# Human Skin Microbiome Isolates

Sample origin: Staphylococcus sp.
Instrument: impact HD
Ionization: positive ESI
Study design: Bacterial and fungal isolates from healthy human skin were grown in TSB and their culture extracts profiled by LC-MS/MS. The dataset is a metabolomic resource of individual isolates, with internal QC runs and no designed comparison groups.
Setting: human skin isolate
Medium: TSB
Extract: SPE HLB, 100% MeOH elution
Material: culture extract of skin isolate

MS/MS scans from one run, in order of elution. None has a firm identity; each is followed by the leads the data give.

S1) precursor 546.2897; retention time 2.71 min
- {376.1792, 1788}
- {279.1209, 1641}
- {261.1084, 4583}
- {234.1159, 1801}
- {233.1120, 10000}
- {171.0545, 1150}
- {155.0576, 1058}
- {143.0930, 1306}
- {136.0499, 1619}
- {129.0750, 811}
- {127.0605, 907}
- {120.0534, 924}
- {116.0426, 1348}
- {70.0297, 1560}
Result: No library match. No confident formula. Fragments with one fitting formula: 143.0930 C5H11N4O+.

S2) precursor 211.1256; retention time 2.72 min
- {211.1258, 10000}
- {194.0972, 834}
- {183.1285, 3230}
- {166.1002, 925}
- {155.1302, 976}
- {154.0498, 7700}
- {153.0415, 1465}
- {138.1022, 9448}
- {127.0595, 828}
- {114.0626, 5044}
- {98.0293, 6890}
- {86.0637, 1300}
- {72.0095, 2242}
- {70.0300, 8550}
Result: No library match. No confident formula.

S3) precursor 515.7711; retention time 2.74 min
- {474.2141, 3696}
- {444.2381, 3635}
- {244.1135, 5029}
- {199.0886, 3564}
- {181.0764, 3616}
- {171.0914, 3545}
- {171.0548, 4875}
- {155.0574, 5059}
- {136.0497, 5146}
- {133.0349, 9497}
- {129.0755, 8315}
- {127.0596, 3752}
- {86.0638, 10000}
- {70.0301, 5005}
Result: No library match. No confident formula. Fragments with one fitting formula: 171.0914 C11H11N2+.

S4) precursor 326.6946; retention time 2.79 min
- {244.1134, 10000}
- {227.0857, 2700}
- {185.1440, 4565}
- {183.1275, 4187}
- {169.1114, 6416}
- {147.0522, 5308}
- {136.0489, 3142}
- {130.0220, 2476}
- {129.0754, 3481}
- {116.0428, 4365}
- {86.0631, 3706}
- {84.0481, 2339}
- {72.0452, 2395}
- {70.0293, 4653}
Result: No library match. No confident formula. Fragments with one fitting formula: 70.0293 C3H4NO+.

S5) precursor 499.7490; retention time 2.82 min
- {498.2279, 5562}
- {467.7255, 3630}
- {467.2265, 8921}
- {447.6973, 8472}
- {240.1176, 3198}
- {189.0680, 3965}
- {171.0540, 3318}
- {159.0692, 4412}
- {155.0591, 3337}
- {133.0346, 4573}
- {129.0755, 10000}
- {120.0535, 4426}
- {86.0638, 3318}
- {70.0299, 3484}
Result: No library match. No confident formula.

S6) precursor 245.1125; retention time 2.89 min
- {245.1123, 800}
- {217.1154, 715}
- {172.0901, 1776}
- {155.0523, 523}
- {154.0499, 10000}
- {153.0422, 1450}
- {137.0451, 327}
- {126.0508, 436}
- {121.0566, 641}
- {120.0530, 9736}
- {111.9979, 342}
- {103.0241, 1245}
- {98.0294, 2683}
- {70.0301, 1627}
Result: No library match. No confident formula. Precursor loses C3H9NO2 to 154.0499. Fragments with one fitting formula: 154.0499 C7H8NO3+.

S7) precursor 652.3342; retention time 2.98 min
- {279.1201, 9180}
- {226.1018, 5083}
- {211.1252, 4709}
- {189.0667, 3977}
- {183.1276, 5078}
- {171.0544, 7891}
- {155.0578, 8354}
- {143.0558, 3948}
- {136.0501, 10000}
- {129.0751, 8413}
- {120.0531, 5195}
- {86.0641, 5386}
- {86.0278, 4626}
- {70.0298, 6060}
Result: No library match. No confident formula. Fragments with one fitting formula: 136.0501 C6H6N3O+.

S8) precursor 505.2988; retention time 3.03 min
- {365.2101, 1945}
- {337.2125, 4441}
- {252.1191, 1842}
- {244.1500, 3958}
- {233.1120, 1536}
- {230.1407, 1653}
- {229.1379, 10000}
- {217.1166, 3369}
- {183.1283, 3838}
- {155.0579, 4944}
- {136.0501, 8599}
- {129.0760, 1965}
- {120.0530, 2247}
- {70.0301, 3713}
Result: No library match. No confident formula. Fragments with one fitting formula: 136.0501 C6H6N3O+.

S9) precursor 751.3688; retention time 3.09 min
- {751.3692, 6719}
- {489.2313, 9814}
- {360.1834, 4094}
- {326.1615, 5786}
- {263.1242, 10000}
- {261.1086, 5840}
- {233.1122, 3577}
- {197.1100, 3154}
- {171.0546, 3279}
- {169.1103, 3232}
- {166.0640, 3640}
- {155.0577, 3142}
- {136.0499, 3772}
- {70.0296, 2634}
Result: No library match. No confident formula.

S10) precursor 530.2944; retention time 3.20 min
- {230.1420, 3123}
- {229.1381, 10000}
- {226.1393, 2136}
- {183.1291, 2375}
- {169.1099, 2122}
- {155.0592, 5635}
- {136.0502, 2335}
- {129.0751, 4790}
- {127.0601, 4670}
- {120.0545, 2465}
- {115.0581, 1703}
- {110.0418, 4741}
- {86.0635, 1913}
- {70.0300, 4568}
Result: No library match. No confident formula. Fragments with one fitting formula: 136.0502 C6H6N3O+.

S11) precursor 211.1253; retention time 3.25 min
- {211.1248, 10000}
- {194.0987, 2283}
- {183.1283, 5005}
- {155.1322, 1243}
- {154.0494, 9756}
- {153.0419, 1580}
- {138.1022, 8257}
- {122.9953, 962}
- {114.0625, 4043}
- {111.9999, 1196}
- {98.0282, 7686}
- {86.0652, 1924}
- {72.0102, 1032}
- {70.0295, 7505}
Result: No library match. No confident formula. Precursor loses NH3 to 194.0987.

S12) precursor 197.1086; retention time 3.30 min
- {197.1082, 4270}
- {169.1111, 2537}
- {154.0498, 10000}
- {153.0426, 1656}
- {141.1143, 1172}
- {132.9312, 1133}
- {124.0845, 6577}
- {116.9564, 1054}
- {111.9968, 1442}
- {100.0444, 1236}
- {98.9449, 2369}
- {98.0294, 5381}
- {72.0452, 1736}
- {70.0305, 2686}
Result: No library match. No confident formula.

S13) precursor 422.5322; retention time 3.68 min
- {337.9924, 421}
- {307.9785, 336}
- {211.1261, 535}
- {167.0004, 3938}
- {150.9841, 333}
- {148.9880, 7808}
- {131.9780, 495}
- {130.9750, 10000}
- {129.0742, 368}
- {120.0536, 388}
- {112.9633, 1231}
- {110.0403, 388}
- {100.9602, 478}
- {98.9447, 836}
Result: Reads as inorganic or metal-containing ion. (p = 0.80)

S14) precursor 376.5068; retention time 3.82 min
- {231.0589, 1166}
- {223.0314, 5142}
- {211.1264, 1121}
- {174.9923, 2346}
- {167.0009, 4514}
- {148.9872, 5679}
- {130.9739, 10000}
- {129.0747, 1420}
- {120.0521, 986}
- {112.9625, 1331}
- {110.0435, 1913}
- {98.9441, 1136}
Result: Reads as inorganic or metal-containing ion. This scan alone may not settle the call. (p = 0.78)

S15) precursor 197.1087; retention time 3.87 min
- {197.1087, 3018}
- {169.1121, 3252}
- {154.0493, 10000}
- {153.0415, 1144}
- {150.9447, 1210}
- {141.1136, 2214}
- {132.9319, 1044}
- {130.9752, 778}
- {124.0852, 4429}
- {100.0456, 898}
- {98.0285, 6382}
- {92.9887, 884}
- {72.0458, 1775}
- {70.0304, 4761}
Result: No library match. No confident formula.

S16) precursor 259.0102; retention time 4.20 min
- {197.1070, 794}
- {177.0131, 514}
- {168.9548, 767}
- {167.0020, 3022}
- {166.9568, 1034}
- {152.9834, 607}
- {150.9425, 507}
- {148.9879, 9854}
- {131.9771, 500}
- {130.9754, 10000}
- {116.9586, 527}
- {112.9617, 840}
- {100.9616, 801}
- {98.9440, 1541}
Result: Reads as inorganic or metal-containing ion. This scan alone may not settle the call. (p = 0.73)

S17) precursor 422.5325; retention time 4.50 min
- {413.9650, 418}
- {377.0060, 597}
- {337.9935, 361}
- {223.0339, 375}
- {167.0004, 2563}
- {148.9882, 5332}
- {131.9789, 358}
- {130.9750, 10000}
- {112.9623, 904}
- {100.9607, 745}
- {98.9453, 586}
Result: Reads as inorganic or metal-containing ion. (p = 0.80)

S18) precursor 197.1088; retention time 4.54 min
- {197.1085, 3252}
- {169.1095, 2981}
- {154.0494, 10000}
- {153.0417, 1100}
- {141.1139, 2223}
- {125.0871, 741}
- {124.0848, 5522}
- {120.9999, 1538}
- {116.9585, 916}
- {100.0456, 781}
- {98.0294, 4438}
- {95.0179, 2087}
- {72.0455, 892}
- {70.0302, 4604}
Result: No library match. No confident formula.

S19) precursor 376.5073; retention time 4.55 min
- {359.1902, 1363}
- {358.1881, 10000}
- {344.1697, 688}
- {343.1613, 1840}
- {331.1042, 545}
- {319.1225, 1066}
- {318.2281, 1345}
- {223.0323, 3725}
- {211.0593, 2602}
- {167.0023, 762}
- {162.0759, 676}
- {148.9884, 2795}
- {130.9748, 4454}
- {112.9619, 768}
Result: Reads as inorganic or metal-containing ion. This scan alone may not settle the call. (p = 0.78)

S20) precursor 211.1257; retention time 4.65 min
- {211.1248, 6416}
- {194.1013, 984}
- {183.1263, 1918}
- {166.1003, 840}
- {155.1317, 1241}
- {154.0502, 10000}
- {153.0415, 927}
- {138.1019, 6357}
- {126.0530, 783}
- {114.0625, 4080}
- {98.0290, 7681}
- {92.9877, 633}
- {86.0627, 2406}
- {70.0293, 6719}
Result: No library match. No confident formula.

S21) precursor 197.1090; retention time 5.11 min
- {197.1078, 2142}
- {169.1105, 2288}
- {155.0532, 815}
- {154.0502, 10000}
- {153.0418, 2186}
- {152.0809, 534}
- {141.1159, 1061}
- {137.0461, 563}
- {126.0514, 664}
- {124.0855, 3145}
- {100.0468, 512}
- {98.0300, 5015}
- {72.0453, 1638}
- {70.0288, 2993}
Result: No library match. No confident formula.

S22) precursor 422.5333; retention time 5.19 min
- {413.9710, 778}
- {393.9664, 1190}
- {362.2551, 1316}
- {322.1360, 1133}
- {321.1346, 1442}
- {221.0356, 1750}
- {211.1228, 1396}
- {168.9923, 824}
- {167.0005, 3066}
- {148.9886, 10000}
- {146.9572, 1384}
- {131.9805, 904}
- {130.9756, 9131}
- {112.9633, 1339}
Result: Reads as inorganic or metal-containing ion. This scan alone may not settle the call. (p = 0.78)

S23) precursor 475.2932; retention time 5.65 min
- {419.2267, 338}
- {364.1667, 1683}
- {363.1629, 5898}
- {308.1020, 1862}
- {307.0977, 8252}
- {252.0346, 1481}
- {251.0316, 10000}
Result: Ion formula probably C26H35N8O+. This ion alone may not settle the call. Much of the strong signal is not assigned to this ion.

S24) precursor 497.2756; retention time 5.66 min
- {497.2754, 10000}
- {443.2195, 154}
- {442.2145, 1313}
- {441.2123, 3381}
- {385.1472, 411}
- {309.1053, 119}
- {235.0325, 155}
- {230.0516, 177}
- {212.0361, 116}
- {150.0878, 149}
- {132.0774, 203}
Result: Ion formula probably C26H34N8NaO+. This scan alone may not settle the call. (p = 0.78).
Fragment ions: 132.0774 C7H11NNa+; 441.2123 C22H26N8NaO+ loss of C4H8; 497.2754 C26H34N8NaO+ (precursor)

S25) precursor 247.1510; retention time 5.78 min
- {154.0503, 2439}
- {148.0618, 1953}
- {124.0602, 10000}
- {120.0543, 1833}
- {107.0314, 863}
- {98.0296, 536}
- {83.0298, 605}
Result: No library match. No confident formula.

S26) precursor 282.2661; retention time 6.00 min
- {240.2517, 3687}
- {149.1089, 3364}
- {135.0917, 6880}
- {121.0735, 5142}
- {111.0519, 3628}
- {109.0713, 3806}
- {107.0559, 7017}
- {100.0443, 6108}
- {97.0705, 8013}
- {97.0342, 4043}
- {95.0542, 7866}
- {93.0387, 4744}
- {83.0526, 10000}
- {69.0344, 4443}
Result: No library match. No confident formula.

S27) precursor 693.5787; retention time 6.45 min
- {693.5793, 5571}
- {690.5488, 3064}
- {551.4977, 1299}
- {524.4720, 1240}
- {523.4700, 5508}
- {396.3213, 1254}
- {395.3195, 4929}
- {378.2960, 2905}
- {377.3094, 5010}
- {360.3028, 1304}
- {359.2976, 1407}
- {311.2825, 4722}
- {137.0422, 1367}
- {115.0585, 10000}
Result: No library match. No confident formula.

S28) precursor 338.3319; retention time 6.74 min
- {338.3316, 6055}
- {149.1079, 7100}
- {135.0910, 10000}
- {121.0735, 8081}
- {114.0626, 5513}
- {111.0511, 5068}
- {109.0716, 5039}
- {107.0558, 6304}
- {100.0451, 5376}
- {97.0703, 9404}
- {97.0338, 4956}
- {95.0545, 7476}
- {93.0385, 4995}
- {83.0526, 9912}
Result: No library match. No confident formula.

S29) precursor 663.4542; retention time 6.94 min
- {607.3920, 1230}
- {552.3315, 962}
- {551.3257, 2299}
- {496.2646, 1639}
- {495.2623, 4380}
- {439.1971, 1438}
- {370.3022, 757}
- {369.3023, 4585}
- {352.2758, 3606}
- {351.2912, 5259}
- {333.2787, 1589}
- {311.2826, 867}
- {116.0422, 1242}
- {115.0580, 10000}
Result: Ion formula probably C42H64O4P+.
